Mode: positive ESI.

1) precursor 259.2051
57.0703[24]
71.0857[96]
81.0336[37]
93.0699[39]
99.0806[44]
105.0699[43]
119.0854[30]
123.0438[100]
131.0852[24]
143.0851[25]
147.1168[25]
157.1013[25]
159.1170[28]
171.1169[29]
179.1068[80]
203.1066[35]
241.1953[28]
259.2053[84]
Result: Ion formula C18H27O+; adduct and structure open. (p = 1.00). It comes off at 5.6 min.
Peaks: 57.0703: C4H9+; 71.0857: C5H11+; 81.0336: C5H5O+; 93.0699: C7H9+; 99.0806: C6H11O+; 105.0699: C8H9+; 119.0854: C9H11+; 131.0852: C10H11+; 143.0851: C11H11+; 147.1168: C11H15+; 157.1013: C12H13+; 159.1170: C12H15+; 171.1169: C13H15+ loss of C5H12O; 241.1953: C18H25+ loss of H2O; 259.2053: C18H27O+ precursor

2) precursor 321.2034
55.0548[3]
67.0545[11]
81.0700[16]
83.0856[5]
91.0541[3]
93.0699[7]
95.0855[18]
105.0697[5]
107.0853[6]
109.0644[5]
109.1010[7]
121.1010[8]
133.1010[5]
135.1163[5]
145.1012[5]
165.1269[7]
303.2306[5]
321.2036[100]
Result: Small ions: 135.1163 C10H15+, 121.1010 C9H13+, 109.1010 C8H13+, 109.0644 C7H9O+, 107.0853 C8H11+, 105.0697 C8H9+, 95.0855 C7H11+, 93.0699 C7H9+, 91.0541 C7H7+, 83.0856 C6H11+, 81.0700 C6H9+, 67.0545 C5H7+, 55.0548 C4H7+. Often a marker: 91.0541 (benzyl or tropylium); isomers are possible. Tentative formulas, best first: C17H30NaO4+, score 0.16. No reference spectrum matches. It comes off at 5.6 min.

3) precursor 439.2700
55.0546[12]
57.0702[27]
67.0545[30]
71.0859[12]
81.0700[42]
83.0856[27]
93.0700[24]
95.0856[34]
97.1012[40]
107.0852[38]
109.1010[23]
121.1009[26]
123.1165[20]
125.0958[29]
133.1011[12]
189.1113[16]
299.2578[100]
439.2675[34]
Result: Tentative composition C24H39O7+. (p = 0.74). It comes off at 5.6 min.
Peaks: 55.0546: C4H7+; 57.0702: C4H9+; 67.0545: C5H7+; 71.0859: C5H11+; 81.0700: C6H9+; 83.0856: C6H11+; 93.0700: C7H9+; 95.0856: C7H11+; 97.1012: C7H13+; 107.0852: C8H11+; 109.1010: C8H13+; 121.1009: C9H13+; 123.1165: C9H15+; 125.0958: C8H13O+; 133.1011: C10H13+; 189.1113: C9H17O4+; 299.2578: C18H35O3+; 439.2675: C24H39O7+ precursor

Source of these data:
Species: Homo sapiens
Instrument: Q Exactive
This injection: time: visit 2; material: stool; extract: ethanol-water (9:1); method: C18 reverse phase, positive mode, Q Exactive; treatment: sleep restriction/sleep loss
Project: ONR Primary - Stool
Repository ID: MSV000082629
